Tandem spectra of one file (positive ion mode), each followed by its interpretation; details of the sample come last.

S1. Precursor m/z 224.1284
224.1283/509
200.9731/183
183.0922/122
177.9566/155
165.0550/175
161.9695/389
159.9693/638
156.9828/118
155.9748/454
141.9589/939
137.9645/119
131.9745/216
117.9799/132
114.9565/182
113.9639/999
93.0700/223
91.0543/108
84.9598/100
Tentative composition C12H18NO3+. The call may need more than this one scan. Much of the strong signal is not assigned to this ion. Observed at 5.2 min.

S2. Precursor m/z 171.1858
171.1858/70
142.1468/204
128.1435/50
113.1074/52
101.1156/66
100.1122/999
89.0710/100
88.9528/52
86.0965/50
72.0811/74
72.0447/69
Likely formula C10H22N2 ([M+H]+, ion C10H23N2+). Observed at 5.3 min.
Chance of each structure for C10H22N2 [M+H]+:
- N,N,N',N'-tetraethylethene-1,2-diamine, CCN(C=CN(CC)CC)CC: 0.17
- none of these: 0.83

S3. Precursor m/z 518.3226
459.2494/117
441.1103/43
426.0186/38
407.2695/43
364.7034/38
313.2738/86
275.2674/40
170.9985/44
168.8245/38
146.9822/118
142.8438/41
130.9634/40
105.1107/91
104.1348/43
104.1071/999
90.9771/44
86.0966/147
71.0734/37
Fragments: 146.9822 C2H5NaO4P+, 104.1071 C5H14NO+, 86.0966 C5H12N+. Probably LPC 16:0, C24H50NO7P, as [M+Na]+. Observed at 5.3 min.

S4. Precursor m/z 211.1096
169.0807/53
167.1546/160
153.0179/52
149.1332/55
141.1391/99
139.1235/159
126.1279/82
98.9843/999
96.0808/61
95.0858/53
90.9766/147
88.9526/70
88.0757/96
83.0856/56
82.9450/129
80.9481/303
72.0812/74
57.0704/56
[M+H]+ of C8H19O4P; a weak lead is Di-n-butyl phosphate, CCCCOP(=O)(O)OCCCC or something close to it. Observed at 5.3 min.
Chance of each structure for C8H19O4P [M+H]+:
- Di-n-butyl phosphate, CCCCOP(=O)(O)OCCCC: 0.40
- 2-Ethylhexyl dihydrogen phosphate, CCCCC(CC)COP(=O)(O)O: 0.08
- Octyl dihydrogen phosphate, CCCCCCCCOP(=O)(O)O: 0.06
- none of these: 0.46

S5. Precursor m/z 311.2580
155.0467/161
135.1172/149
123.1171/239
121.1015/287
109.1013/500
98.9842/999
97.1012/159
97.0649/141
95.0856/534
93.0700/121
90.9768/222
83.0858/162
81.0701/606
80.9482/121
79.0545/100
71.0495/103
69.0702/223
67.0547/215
Peaks explained: 121.1015 C9H13+, 109.1013 C8H13+, 95.0856 C7H11+, 81.0701 C6H9+. Composition C19H35O3+; not identified further. Observed at 5.3 min.
Chance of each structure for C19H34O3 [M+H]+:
- S-Methoprene, COC(C)(C)CCCC(C)CC=CC(C)=CC(=O)OC(C)C: 0.46
- none of these: 0.54

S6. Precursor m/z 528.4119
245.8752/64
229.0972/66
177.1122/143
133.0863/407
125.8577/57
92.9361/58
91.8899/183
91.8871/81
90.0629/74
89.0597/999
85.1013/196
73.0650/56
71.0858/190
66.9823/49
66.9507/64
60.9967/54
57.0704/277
[M+NH4]+ of C26H54O9; a weak lead is CCCCCCCCCCOCCOCCOCCOCCOCCOCCOCCOCCO or something close to it. Observed at 5.3 min.
Chance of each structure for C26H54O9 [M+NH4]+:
- CCCCCCCCCCOCCOCCOCCOCCOCCOCCOCCOCCO: 0.68
- none of these: 0.32

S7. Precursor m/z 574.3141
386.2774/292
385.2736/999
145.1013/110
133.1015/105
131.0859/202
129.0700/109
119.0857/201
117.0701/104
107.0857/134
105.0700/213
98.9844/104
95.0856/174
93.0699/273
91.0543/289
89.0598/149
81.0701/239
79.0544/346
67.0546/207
Fragment formulas: 91.0543 C7H7+, 79.0544 C6H7+. A weak lead: LPG 22:6, C28H45O9P, [M+NH4]+. Observed at 5.3 min.

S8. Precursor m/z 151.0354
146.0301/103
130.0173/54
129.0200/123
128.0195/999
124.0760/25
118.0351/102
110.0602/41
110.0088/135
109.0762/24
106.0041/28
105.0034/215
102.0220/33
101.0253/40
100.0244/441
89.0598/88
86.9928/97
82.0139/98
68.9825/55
Probably not a sample metabolite as such: magnesium adduct ion, MgC5H7N2O2+. Observed at 5.4 min.

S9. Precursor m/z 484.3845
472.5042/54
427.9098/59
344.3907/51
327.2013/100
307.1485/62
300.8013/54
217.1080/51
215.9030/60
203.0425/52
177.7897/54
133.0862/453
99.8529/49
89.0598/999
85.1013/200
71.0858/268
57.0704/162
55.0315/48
Fragments: 133.0862 C6H13O3+, 89.0598 C4H9O2+. [M+NH4]+ of C24H50O8; a weak lead is CCCCCCCCCCOCCOCCOCCOCCOCCOCCOCCO or something close to it. Observed at 5.4 min.
Chance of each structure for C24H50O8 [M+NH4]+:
- CCCCCCCCCCOCCOCCOCCOCCOCCOCCOCCO: 0.65
- CC(C)CCCCCCCOCCOCCOCCOCCOCCOCCOCCO: 0.03
- none of these: 0.32

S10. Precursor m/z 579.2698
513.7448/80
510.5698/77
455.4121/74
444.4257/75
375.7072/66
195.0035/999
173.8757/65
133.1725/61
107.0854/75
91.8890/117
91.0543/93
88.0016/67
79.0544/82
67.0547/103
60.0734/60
A weak lead: LPG 22:6, C28H45O9P, [M+Na]+. Another ion of the same compound would help confirm this. Observed at 5.4 min.

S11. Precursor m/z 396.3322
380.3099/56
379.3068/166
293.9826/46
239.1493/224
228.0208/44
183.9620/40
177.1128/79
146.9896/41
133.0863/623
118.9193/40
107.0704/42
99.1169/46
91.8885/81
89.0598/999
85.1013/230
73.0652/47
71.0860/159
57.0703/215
[M+NH4]+ of C20H42O6; a weak lead is 2-[2-[2-[2-(2-decoxyethoxy)ethoxy]ethoxy]ethoxy]ethanol, CCCCCCCCCCOCCOCCOCCOCCOCCO or something close to it. Observed at 5.4 min.
Chance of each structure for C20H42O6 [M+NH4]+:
- 2-[2-[2-[2-(2-decoxyethoxy)ethoxy]ethoxy]ethoxy]ethanol, CCCCCCCCCCOCCOCCOCCOCCOCCO: 0.51
- CCCCC(C)CCCCOCCOCCOCCOCCOCCO: 0.06
- CCCCCCC(C)CCOCCOCCOCCOCCOCCO: 0.05
- CC(C)CCCCCCCOCCOCCOCCOCCOCCO: 0.04
- CCCCCC(C)CCCOCCOCCOCCOCCOCCO: 0.04
- none of these: 0.30

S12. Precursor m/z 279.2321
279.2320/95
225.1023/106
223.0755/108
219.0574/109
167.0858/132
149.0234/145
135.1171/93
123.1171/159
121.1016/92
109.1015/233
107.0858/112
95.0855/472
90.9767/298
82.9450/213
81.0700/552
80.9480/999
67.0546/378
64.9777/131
Composition C18H31O2+; not identified further. Observed at 5.4 min.

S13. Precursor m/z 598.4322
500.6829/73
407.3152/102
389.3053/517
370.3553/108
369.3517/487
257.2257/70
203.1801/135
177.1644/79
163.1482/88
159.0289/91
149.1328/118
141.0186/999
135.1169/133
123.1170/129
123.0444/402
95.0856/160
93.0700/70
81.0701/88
Likely formula C33H56O8 ([M+NH4]+, ion C33H60NO8+). Observed at 5.4 min.

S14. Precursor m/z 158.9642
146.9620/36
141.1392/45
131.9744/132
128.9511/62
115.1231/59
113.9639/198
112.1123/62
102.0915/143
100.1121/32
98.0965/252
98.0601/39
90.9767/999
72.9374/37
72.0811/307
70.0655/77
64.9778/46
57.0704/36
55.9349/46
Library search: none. No confident formula. Observed at 5.5 min.

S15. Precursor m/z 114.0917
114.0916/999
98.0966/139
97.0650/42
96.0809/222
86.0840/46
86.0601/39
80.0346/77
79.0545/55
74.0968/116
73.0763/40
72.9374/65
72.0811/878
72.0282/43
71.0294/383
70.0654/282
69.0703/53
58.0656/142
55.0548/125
Main product ions: 72.0811 C4H10N+, 70.0654 C4H8N+. Likely formula C6H11NO ([M+H]+, ion C6H12NO+). Observed at 5.5 min.
Chance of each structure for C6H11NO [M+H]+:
- 3-iminohexan-2-one, CCCC(=N)C(C)=O: 0.08
- 2-Acetylpyrrolidine, CC(=O)C1CCCN1: 0.05
- 5-iminohexan-2-one, CC(=N)CCC(C)=O: 0.03
- none of these: 0.84

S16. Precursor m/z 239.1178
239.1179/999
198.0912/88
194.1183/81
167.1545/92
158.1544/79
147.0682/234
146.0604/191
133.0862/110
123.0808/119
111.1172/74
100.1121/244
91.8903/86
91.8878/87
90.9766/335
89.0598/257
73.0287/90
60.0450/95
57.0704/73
Tentative composition C15H15N2O+. The call may need more than this one scan. Observed at 5.5 min.

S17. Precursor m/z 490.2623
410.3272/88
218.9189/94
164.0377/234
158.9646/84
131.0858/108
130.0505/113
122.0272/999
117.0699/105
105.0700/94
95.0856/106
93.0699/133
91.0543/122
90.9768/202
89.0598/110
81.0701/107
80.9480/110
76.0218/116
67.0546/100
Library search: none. Tentative formulas, best first: C27H40NO5S+, score 0.27. Fragments with one fitting formula: 131.0858 C10H11+, 130.0505 C5H8NO3+, 117.0699 C9H9+, 95.0856 C7H11+, 93.0699 C7H9+, 91.0543 C7H7+, 89.0598 C4H9O2+, 81.0701 C6H9+. Observed at 5.5 min.

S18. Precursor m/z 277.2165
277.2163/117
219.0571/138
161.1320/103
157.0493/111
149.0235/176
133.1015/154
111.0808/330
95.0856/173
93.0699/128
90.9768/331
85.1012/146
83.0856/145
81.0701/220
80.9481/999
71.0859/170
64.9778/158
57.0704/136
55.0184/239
Tentative composition C18H29O2+. This scan alone may not settle the call. Observed at 5.5 min.
Chance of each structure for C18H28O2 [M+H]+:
- Bolandiol, CC12CCC3C4CCC(O)C=C4CCC3C1CCC2O: 0.23
- none of these: 0.77

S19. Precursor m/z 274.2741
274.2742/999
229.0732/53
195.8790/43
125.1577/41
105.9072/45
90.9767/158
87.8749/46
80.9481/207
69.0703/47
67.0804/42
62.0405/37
Composition C16H36NO2+; not identified further. This scan alone may not settle the call. Observed at 5.5 min.

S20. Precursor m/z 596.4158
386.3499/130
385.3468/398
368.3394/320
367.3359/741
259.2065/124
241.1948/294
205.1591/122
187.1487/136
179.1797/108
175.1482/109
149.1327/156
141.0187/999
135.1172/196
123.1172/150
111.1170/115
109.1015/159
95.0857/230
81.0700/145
Peaks explained: 385.3468 C27H45O+, 367.3359 C27H43+, 141.0187 C6H5O4+. Tentative composition C33H58NO8+. Observed at 5.5 min.

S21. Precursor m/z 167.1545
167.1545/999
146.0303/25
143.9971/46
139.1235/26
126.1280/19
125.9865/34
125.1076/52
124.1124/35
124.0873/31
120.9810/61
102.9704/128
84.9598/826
Tentative composition C10H19N2+. The call may need more than this one scan. Observed at 5.6 min.

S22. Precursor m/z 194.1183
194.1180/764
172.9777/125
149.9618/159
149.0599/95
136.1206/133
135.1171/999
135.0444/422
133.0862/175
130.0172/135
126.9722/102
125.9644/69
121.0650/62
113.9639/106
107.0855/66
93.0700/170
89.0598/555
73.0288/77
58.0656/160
Tentative composition C11H16NO2+. Observed at 5.6 min.
Chance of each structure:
- (3-carboxyphenyl)methyl-trimethylazanium, C[N+](C)(C)Cc1cccc(C(=O)O)c1 as [M]+: 0.30
- (4-carboxyphenyl)methyl-trimethylazanium, C[N+](C)(C)Cc1ccc(C(=O)O)cc1 as [M]+: 0.17
- 1,3-Benzodioxolylbutanamine, CCC(N)Cc1ccc2c(c1)OCO2 as [M+H]+: 0.07
- none of these: 0.46

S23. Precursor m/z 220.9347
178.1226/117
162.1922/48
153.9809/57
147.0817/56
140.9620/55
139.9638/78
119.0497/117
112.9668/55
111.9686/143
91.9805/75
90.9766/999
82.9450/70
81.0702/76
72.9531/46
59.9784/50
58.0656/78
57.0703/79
Likely inorganic or metal-containing ion. Observed at 5.6 min.

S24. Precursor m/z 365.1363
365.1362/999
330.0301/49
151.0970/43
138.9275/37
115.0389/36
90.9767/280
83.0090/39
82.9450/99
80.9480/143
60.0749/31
Tentative composition C20H22NaO5+. This scan alone may not settle the call. Observed at 5.6 min.

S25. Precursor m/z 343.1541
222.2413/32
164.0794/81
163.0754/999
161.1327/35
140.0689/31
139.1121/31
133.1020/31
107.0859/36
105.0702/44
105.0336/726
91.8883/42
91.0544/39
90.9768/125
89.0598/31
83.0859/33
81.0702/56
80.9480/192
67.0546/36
[M+H]+ of C20H22O5; a weak lead is Di(propylene glycol) dibenzoate, CC(COCC(C)OC(=O)c1ccccc1)OC(=O)c1ccccc1 or something close to it. Observed at 5.6 min.
Chance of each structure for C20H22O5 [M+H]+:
- Di(propylene glycol) dibenzoate, CC(COCC(C)OC(=O)c1ccccc1)OC(=O)c1ccccc1: 0.29
- 2-(2-benzoyloxypropoxy)propyl benzoate, CC(COC(=O)c1ccccc1)OCC(C)OC(=O)c1ccccc1: 0.18
- 3-(3-benzoyloxypropoxy)propyl benzoate, O=C(OCCCOCCCOC(=O)c1ccccc1)c1ccccc1: 0.09
- 1-(1-benzoyloxypropoxy)propyl benzoate, CCC(OC(=O)c1ccccc1)OC(CC)OC(=O)c1ccccc1: 0.04
- none of these: 0.40

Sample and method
Organism or sample type: Mus musculus
Mass spectrometer: Q Exactive
Treatment: mono-colonized with Lactobacillus rhamnosus
Material: feces
Title: Mono-Colonized GF Reporter Mice
Tags: Germ-free, Mouse
Repository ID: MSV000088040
